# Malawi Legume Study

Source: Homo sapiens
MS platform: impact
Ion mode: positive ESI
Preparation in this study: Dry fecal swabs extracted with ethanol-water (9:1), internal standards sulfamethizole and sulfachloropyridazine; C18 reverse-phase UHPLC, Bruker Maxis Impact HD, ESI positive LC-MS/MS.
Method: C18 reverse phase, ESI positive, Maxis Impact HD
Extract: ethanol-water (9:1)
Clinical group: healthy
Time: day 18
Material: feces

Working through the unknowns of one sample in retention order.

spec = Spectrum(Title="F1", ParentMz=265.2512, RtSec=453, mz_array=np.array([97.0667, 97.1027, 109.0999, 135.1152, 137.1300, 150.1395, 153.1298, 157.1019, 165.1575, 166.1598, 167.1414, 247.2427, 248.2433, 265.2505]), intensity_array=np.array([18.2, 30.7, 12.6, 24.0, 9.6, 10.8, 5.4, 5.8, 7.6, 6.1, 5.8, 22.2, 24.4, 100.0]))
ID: Tentative composition C18H33O+.

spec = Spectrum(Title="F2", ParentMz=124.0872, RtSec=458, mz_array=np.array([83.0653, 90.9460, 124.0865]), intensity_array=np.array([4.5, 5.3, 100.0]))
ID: Tentative composition C6H10N3+. This scan alone may not settle the call.

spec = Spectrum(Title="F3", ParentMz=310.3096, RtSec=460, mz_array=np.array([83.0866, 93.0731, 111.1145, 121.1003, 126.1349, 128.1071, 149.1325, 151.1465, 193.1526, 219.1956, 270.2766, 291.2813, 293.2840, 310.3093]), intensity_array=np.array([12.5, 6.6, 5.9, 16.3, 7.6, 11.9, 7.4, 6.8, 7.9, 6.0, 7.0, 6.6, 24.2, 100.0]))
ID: Tentative composition C20H40NO+.

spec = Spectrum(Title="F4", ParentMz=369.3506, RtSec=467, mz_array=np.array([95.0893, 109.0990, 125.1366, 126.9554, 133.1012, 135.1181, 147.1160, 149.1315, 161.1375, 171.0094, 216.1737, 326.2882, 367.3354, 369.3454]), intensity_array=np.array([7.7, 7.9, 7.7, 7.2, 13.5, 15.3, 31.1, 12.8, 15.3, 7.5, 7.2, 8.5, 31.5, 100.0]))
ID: By mass alone: 147.1160 C11H15+, 133.1012 C10H13+.

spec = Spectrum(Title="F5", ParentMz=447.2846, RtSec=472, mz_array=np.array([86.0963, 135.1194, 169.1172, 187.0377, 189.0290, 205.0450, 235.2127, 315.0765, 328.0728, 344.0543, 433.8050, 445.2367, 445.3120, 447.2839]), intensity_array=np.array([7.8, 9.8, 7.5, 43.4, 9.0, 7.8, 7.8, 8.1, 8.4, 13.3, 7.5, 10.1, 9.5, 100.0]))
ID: By mass alone: 86.0963 C5H12N+. Commonly read as 86.0963 (leucine or isoleucine immonium), though other structures fit.

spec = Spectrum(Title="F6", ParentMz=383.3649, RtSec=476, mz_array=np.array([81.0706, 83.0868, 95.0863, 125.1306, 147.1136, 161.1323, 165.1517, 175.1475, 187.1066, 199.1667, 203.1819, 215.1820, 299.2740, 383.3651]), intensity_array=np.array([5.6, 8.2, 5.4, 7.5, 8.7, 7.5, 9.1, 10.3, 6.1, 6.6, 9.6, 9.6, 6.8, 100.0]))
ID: Tentative composition C28H47+. This scan alone may not settle the call.

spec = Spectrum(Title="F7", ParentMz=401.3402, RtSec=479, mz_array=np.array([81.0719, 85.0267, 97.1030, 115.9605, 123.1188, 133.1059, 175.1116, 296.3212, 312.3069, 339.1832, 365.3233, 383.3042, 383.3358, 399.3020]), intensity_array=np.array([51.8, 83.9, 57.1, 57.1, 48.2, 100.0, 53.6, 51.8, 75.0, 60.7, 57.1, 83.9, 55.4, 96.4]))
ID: Tentative composition C27H45O2+. This scan alone may not settle the call.

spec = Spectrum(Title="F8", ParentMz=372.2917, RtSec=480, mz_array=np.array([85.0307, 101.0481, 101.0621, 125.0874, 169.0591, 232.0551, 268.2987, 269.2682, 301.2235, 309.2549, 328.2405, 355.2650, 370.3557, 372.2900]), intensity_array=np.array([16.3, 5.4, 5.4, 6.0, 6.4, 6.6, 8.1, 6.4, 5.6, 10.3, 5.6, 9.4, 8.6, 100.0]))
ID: Tentative composition C21H42NO2S+. This scan alone may not settle the call.
